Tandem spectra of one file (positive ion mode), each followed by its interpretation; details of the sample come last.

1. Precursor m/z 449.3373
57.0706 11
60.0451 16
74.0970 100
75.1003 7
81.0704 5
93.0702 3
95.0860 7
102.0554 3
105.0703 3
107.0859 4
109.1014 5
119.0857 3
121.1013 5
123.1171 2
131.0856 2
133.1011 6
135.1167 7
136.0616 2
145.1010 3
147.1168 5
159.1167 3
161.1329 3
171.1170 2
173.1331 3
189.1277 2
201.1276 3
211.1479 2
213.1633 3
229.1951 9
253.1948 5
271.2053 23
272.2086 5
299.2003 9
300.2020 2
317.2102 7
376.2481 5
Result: Tentative composition C26H45N2O4+. This ion alone may not settle the call. Estimated probability 0.76. RT = 6.7 min.
Fragment ions: 376.2481: C22H34NO4+ (C4H11N lost); 271.2053: C19H27O+ (C7H18N2O3 lost); 229.1951: C17H25+; 109.1014: C8H13+; 107.0859: C8H11+; 95.0860: C7H11+; 81.0704: C6H9+; 74.0970: C4H12N+; 60.0451: C2H6NO+; 57.0706: C4H9+

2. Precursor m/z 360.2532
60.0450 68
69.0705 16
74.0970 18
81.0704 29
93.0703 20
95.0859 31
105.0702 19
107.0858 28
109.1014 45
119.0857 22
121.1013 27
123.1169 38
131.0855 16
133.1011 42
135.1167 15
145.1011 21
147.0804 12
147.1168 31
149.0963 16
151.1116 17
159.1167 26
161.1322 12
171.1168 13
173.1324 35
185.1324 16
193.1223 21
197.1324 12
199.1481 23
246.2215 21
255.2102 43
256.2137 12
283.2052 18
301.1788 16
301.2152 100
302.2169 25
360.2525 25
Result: Ion C22H34NO3+, likely [M+H]+ of C22H33NO3; structure open. Class: Prenol lipids. Estimated probability 0.83. RT = 6.7 min.
Fragment ions: 360.2525: C22H34NO3+ (precursor); 283.2052: C20H27O+ (C2H7NO2 lost); 255.2102: C19H27+ (C3H7NO3 lost); 246.2215: C17H28N+ (C5H6O3 lost); 199.1481: C15H19+ (C7H15NO3 lost); 197.1324: C15H17+ (C7H17NO3 lost); 193.1223: C12H17O2+ (C10H17NO lost); 151.1116: C10H15O+; 149.0963: C10H13O+; 147.0804: C10H11O+; 119.0857: C9H11+; 109.1014: C8H13+; 107.0858: C8H11+; 105.0702: C8H9+; 95.0859: C7H11+; 93.0703: C7H9+; 81.0704: C6H9+; 74.0970: C4H12N+; 69.0705: C5H9+; 60.0450: C2H6NO+

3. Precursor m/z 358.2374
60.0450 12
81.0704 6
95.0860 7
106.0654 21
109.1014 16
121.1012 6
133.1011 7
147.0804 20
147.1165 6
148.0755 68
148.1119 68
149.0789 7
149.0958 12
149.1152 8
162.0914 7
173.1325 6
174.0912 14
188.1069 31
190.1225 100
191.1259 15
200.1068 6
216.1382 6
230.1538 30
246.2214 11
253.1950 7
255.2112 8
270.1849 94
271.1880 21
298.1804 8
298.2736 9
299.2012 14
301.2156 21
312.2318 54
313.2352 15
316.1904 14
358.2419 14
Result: Tentatively CC(=O)Nc1cc2c(cc1C(C)C)CCC1C(C)(C(=O)O)CCCC21C or a related isomer (C22H31NO3, [M+H]+). Class: Prenol lipids. Estimated probability 0.52. RT = 6.7 min.
Fragment ions: 358.2419: C22H32NO3+ (precursor); 316.1904: C19H26NO3+ (C3H6 lost); 312.2318: C21H30NO+ (CH2O2 lost); 301.2156: C20H29O2+ (C2H3NO lost); 299.2012: C20H27O2+ (C2H5NO lost); 298.1804: C19H24NO2+ (C3H8O lost); 270.1849: C18H24NO+ (C4H8O2 lost); 255.2112: C19H27+ (C3H5NO3 lost); 253.1950: C19H25+ (C3H7NO3 lost); 246.2214: C17H28N+ (C5H4O3 lost); 230.1538: C15H20NO+ (C7H12O2 lost); 216.1382: C14H18NO+ (C8H14O2 lost); 200.1068: C13H14NO+ (C9H18O2 lost); 190.1225: C12H16NO+ (C10H16O2 lost); 188.1069: C12H14NO+ (C10H18O2 lost); 174.0912: C11H12NO+ (C11H20O2 lost); 162.0914: C10H12NO+ (C12H20O2 lost); 149.0958: C10H13O+; 148.1119: C10H14N+; 148.0755: C9H10NO+; 147.0804: C10H11O+; 109.1014: C8H13+; 106.0654: C7H8N+; 95.0860: C7H11+; 81.0704: C6H9+; 60.0450: C2H6NO+
Possible structures for C22H31NO3 [M+H]+ (probability): CC(=O)Nc1cc2c(cc1C(C)C)CCC1C(C)(C(=O)O)CCCC21C (0.15); none of these (0.85)

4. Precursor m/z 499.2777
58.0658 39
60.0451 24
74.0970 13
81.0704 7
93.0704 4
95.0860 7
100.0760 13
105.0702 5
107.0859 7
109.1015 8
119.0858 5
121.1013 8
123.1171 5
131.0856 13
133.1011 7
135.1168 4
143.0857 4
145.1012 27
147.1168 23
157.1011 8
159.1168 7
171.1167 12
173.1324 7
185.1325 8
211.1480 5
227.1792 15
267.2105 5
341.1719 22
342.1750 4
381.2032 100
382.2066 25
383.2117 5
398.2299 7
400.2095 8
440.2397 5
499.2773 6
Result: By mass alone: 119.0858 C9H11+, 109.1015 C8H13+, 107.0859 C8H11+, 105.0702 C8H9+, 100.0760 C5H10NO+, 95.0860 C7H11+, 81.0704 C6H9+. No formula scored well. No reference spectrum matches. RT = 6.7 min

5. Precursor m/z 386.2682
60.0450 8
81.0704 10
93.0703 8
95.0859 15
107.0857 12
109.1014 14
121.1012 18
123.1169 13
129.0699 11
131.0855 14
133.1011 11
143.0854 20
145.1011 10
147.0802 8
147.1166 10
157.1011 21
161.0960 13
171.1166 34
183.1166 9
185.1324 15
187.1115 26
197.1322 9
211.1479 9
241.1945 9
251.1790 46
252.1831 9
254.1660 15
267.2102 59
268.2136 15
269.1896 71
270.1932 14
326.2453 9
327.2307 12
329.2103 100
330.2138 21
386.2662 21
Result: By mass alone: 161.0960 C11H13O+, 147.0802 C10H11O+, 143.0854 C11H11+, 129.0699 C10H9+, 109.1014 C8H13+, 107.0857 C8H11+, 95.0859 C7H11+, 93.0703 C7H9+, 81.0704 C6H9+. No formula scored well. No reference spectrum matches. RT = 6.7 min

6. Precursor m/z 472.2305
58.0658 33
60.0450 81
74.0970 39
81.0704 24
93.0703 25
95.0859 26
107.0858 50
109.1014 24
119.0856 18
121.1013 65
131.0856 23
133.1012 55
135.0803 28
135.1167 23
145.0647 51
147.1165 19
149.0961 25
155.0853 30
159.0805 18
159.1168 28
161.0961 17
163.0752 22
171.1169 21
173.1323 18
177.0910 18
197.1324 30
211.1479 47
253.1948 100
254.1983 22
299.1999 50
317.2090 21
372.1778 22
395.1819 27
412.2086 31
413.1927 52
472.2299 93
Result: By mass alone: 155.0853 C12H11+, 149.0961 C10H13O+, 135.0803 C9H11O+, 119.0856 C9H11+, 109.1014 C8H13+, 107.0858 C8H11+, 95.0859 C7H11+, 93.0703 C7H9+, 81.0704 C6H9+. No formula scored well. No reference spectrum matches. RT = 6.7 min

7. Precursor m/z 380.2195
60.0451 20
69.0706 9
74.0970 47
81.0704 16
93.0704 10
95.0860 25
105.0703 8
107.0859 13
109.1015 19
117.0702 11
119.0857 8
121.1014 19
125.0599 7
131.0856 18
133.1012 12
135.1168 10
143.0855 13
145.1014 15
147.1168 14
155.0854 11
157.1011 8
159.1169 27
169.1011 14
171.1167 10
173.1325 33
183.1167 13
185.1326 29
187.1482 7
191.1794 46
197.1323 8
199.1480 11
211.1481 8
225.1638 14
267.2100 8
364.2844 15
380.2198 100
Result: Ion C22H31NNaO3+, likely [M+Na]+ of C22H31NO3; structure open. This ion alone may not settle the call. Estimated probability 0.86. RT = 6.7 min.
Fragment ions: 380.2198: C22H31NNaO3+ (precursor); 225.1638: C17H21+ (C5H10NNaO3 lost); 211.1481: C16H19+ (C6H12NNaO3 lost); 199.1480: C15H19+ (C7H12NNaO3 lost); 197.1323: C15H17+ (C7H14NNaO3 lost); 191.1794: C14H23+ (C8H8NNaO3 lost); 187.1482: C14H19+ (C8H12NNaO3 lost); 183.1167: C14H15+ (C8H16NNaO3 lost); 169.1011: C13H13+; 155.0854: C12H11+; 143.0855: C11H11+; 125.0599: C7H9O2+; 119.0857: C9H11+; 117.0702: C9H9+; 109.1015: C8H13+; 107.0859: C8H11+; 105.0703: C8H9+; 95.0860: C7H11+; 93.0704: C7H9+; 81.0704: C6H9+; 74.0970: C4H12N+; 69.0706: C5H9+; 60.0451: C2H6NO+

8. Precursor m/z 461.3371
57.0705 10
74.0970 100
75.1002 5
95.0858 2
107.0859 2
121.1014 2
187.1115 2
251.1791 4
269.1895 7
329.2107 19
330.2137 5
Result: Tentative composition C27H45N2O4+. Estimated probability 0.53. RT = 6.7 min.
Fragment ions: 329.2107: C21H29O3+ (C6H16N2O lost); 269.1895: C19H25O+ (C8H20N2O3 lost); 74.0970: C4H12N+; 57.0705: C4H9+

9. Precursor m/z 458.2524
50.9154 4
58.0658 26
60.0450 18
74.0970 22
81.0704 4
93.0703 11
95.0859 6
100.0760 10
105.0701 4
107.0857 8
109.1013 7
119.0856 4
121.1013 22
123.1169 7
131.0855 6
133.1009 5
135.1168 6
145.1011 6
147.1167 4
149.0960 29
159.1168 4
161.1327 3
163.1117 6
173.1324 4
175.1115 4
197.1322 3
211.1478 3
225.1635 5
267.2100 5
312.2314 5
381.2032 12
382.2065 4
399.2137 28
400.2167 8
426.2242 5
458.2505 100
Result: By mass alone: 163.1117 C11H15O+, 149.0960 C10H13O+, 119.0856 C9H11+, 109.1013 C8H13+, 107.0857 C8H11+, 105.0701 C8H9+, 100.0760 C5H10NO+, 95.0859 C7H11+, 93.0703 C7H9+, 81.0704 C6H9+, 74.0970 C4H12N+. No formula scored well. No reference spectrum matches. RT = 6.8 min

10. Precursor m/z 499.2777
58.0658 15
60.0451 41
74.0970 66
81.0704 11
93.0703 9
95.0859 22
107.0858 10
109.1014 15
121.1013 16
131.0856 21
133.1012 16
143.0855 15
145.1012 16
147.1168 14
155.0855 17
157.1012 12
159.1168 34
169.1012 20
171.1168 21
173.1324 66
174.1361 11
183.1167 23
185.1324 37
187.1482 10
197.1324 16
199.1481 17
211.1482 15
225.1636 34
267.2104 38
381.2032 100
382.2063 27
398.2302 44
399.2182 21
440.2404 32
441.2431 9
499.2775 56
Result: By mass alone: 169.1012 C13H13+, 155.0855 C12H11+, 143.0855 C11H11+, 109.1014 C8H13+, 107.0858 C8H11+, 95.0859 C7H11+, 93.0703 C7H9+, 81.0704 C6H9+. No formula scored well. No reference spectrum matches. RT = 6.8 min

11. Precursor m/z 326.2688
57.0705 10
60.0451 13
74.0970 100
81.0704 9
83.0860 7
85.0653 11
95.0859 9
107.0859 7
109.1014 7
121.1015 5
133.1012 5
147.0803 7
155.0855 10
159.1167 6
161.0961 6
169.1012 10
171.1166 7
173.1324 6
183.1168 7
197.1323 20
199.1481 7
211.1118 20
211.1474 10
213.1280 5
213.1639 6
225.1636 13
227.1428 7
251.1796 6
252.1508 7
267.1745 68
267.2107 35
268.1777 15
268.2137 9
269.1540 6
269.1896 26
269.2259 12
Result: Tentative composition C19H36NO3+. This scan alone may not settle the call. Some main peaks are unassigned, so the spectrum may be mixed. RT = 6.8 min

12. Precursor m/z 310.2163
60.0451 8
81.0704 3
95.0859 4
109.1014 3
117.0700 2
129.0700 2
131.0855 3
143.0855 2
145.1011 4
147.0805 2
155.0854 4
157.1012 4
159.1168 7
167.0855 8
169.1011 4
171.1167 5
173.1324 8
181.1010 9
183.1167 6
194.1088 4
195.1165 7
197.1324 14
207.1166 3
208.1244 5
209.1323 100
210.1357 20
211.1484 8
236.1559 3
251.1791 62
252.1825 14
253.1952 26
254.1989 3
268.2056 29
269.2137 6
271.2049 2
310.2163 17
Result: Tentative composition C21H28NO+. Estimated probability 0.79. RT = 6.8 min.
Fragment ions: 310.2163: C21H28NO+ (precursor); 268.2056: C19H26N+ (C2H2O lost); 253.1952: C19H25+ (C2H3NO lost); 251.1791: C19H23+ (C2H5NO lost); 211.1484: C16H19+ (C5H9NO lost); 209.1323: C16H17+ (C5H11NO lost); 197.1324: C15H17+ (C6H11NO lost); 195.1165: C15H15+ (C6H13NO lost); 183.1167: C14H15+ (C7H13NO lost); 181.1010: C14H13+ (C7H15NO lost); 169.1011: C13H13+ (C8H15NO lost); 167.0855: C13H11+ (C8H17NO lost); 155.0854: C12H11+ (C9H17NO lost); 95.0859: C7H11+; 60.0451: C2H6NO+

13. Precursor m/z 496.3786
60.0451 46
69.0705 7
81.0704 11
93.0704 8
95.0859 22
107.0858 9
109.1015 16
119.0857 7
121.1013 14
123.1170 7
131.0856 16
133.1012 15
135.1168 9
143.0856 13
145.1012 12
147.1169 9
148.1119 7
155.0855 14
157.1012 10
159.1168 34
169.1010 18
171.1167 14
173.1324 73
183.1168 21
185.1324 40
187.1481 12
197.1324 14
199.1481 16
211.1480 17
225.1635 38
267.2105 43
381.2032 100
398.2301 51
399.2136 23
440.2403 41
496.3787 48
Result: By mass alone: 169.1010 C13H13+, 155.0855 C12H11+, 148.1119 C10H14N+, 143.0856 C11H11+, 119.0857 C9H11+, 109.1015 C8H13+, 107.0858 C8H11+, 95.0859 C7H11+, 93.0704 C7H9+, 81.0704 C6H9+. No formula scored well. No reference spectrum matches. RT = 6.8 min

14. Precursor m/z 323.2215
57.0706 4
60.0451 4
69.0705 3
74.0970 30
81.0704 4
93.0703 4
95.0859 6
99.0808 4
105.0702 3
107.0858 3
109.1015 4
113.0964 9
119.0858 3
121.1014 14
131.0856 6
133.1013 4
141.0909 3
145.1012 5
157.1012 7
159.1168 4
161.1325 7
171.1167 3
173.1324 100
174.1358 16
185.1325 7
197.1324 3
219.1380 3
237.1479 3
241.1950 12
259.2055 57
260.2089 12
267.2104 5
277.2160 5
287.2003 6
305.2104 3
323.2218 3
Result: Ion C19H31O4+, likely [M+H]+ of C19H30O4; structure open. Estimated probability 0.80. RT = 6.9 min.
Fragment ions: 323.2218: C19H31O4+ (precursor); 287.2003: C19H27O2+ (2 H2O lost); 277.2160: C18H29O2+ (CH2O2 lost); 259.2055: C18H27O+ (CH2O2 + H2O lost); 241.1950: C18H25+ (CH6O4 lost); 113.0964: C7H13O+; 99.0808: C6H11O+; 95.0859: C7H11+; 93.0703: C7H9+; 81.0704: C6H9+

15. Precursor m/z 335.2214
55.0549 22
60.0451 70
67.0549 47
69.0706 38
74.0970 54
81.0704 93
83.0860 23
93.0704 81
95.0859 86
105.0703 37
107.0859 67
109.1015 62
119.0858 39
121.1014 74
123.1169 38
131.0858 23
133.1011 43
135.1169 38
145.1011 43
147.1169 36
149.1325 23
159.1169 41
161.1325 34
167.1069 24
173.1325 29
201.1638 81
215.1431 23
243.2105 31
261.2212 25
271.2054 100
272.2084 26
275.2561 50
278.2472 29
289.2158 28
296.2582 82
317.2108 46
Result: Ion C20H31O4+, likely [M+H]+ of C20H30O4; structure open. Estimated probability 0.80. RT = 6.9 min.
Fragment ions: 317.2108: C20H29O3+ (H2O lost); 289.2158: C19H29O2+ (CH2O2 lost); 271.2054: C19H27O+ (CH2O2 + H2O lost); 261.2212: C18H29O+ (C2H2O3 lost); 243.2105: C18H27+ (C2H4O4 lost); 215.1431: C15H19O+ (C5H12O3 lost); 201.1638: C15H21+ (C5H10O4 lost); 167.1069: C10H15O2+ (C10H16O2 lost); 119.0858: C9H11+; 109.1015: C8H13+; 107.0859: C8H11+; 105.0703: C8H9+; 95.0859: C7H11+; 93.0704: C7H9+; 83.0860: C6H11+; 81.0704: C6H9+; 69.0706: C5H9+; 67.0549: C5H7+; 55.0549: C4H7+

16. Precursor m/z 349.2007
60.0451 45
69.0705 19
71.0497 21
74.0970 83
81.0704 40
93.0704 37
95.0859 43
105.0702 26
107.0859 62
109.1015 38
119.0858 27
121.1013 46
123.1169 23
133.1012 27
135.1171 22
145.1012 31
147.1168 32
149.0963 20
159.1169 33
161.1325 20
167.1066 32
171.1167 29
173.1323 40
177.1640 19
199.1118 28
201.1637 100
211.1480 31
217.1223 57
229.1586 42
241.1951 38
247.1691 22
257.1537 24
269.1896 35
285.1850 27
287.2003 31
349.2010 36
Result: Ion C20H29O5+, likely [M+H]+ of C20H28O5; structure open. Estimated probability 0.74. RT = 6.9 min.
Fragment ions: 349.2010: C20H29O5+ (precursor); 287.2003: C19H27O2+ (CH2O3 lost); 285.1850: C19H25O2+ (CH2O2 + H2O lost); 269.1896: C19H25O+ (CH4O4 lost); 257.1537: C17H21O2+ (C3H8O3 lost); 247.1691: C16H23O2+ (C4H6O3 lost); 241.1951: C18H25+ (C2H4O5 lost); 229.1586: C16H21O+ (C4H8O4 lost); 217.1223: C14H17O2+ (C6H12O3 lost); 211.1480: C16H19+ (C4H10O5 lost); 201.1637: C15H21+ (C5H8O5 lost); 199.1118: C14H15O+ (C6H14O4 lost); 177.1640: C13H21+ (C7H8O5 lost); 167.1066: C10H15O2+ (C10H14O3 lost); 149.0963: C10H13O+; 119.0858: C9H11+; 109.1015: C8H13+; 107.0859: C8H11+; 105.0702: C8H9+; 95.0859: C7H11+; 93.0704: C7H9+; 81.0704: C6H9+; 71.0497: C4H7O+; 69.0705: C5H9+

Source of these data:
Source given for the study: environmental samples
Instrument: Q Exactive HF
Preparation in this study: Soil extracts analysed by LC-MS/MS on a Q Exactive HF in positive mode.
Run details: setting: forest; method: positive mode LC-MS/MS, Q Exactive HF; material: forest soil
Project: Tuebingen Forest Soil Meta-Metabolome
